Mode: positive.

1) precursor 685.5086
87.044 = 15 C4H7O2+ / 89.059 = 100 C4H9O2+ / 97.055 = 4 / 113.900 = 4 / 133.086 = 43 C6H13O3+ / 284.217 = 4.
-> Best ion formula, uncertain: C35H73O12+. Another ion of the same compound would help confirm this. Observed at 14.3 min.

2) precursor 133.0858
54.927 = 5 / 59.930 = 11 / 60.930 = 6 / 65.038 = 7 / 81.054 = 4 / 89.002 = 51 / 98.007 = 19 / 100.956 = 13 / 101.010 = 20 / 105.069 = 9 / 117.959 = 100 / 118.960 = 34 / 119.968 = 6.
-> Best ion formula, uncertain: C6H13O3+. May be an in-source fragment. Much of the strong signal is not assigned to this ion. Observed at 14.5 min.

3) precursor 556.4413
89.060 = 100 C4H9O2+ / 90.063 = 12 / 133.086 = 43 C6H13O3+ / 134.090 = 10.
-> [M+NH4]+ of C28H58O9; a weak lead is Octaethylene glycol monododecyl ether, CCCCCCCCCCCCOCCOCCOCCOCCOCCOCCOCCOCCO or something close to it. Likely class: Organooxygen compounds. Observed at 14.5 min.
Candidates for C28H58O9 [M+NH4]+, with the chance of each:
  Octaethylene glycol monododecyl ether, CCCCCCCCCCCCOCCOCCOCCOCCOCCOCCOCCOCCO: 0.41
  other: 0.59

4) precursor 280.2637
57.070 = 13 C4H9+ / 57.073 = 4 / 67.054 = 10 C5H7+ / 69.069 = 31 C5H9+ / 70.065 = 7 C4H8N+ / 72.080 = 100 C4H10N+ / 81.069 = 10 C6H9+ / 83.085 = 19 C6H11+ / 93.070 = 6 C7H9+ / 95.085 = 7 C7H11+ / 97.101 = 9 C7H13+ / 98.060 = 25 C5H8NO+ / 121.101 = 7 C9H13+ / 124.075 = 7 C7H10NO+ / 126.091 = 9 C7H12NO+ / 220.061 = 7 / 280.264 = 74 precursor.
-> Likely formula C18H33NO ([M+H]+, ion C18H34NO+). Likely class: Pyrrolidines. Observed at 14.7 min.

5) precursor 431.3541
69.070 = 8 C5H9+ / 71.085 = 12 C5H11+ / 81.070 = 7 C6H9+ / 83.085 = 5 C6H11+ / 85.101 = 6 C6H13+ / 95.085 = 7 C7H11+ / 109.101 = 5 C8H13+ / 137.060 = 10 C8H9O2+ / 151.075 = 32 C9H11O2+ / 161.059 = 7 C10H9O2+ / 165.055 = 12 C9H9O3+ / 165.091 = 10 C10H13O2+ / 167.070 = 100 C9H11O3+ / 177.091 = 8 C11H13O2+ / 179.070 = 9 C10H11O3+ / 179.107 = 5 C11H15O2+ / 181.086 = 6 C10H13O3+ / 189.091 = 10 C12H13O2+ / 193.086 = 15 C11H13O3+ / 203.106 = 5 C13H15O2+ / 207.102 = 13 C12H15O3+ / 217.122 = 4 C14H17O2+ / 221.117 = 5 C13H17O3+.
-> Likely formula C28H46O3 ([M+H]+, ion C28H47O3+). Observed at 14.9 min.
Candidates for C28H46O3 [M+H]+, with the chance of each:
  CC(=CCC1=C(O)C(C)=C(C)C(=O)C1=O)CCCC(C)CCCC(C)CCCC(C)C: 0.25
  CC1=C(C)C2=C(CCC(C)(CCCC(C)CCCC(C)CCCC(C)C)O2)C(=O)C1=O: 0.19
  2-hexadecyl-2,7,8-trimethyl-3,4-dihydrochromene-5,6-dione, CCCCCCCCCCCCCCCCC1(C)CCC2=C(O1)C(C)=C(C)C(=O)C2=O: 0.03
  other: 0.53

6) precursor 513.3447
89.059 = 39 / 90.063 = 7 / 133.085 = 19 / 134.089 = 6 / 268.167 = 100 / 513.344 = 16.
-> Small ions: 133.085 C6H13O3+, 89.059 C4H9O2+. Often a marker: 133.085 (polyethylene glycol unit), 89.059 (polyethylene glycol unit); isomers are possible. No formula scored well. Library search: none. Observed at 15.3 min.

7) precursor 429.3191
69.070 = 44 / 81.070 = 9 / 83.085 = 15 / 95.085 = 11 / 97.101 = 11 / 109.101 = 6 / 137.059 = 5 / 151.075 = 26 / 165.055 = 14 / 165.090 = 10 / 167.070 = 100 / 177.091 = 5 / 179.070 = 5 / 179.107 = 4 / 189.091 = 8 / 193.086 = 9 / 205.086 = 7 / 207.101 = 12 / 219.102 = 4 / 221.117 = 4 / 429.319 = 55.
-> Small ions: 167.070 C9H11O3+, 151.075 C9H11O2+, 109.101 C8H13+, 97.101 C7H13+, 95.085 C7H11+, 83.085 C6H11+, 81.070 C6H9+, 69.070 C5H9+. No formula scored well. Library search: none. Observed at 15.3 min.

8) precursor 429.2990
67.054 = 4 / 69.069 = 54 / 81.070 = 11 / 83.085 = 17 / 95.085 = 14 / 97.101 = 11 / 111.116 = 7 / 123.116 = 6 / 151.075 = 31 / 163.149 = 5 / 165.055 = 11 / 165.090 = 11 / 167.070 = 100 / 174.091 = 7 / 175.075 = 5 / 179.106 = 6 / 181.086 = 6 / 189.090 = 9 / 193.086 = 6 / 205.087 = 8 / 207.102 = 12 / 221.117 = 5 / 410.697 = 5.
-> Small ions: 123.116 C9H15+, 111.116 C8H15+, 97.101 C7H13+, 95.085 C7H11+, 83.085 C6H11+, 81.070 C6H9+, 69.069 C5H9+. No formula scored well. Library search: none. Observed at 15.4 min.

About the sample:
Organism: Piper arboreum
Method: Orbitrap ID-X, LC-MS/MS
Dataset: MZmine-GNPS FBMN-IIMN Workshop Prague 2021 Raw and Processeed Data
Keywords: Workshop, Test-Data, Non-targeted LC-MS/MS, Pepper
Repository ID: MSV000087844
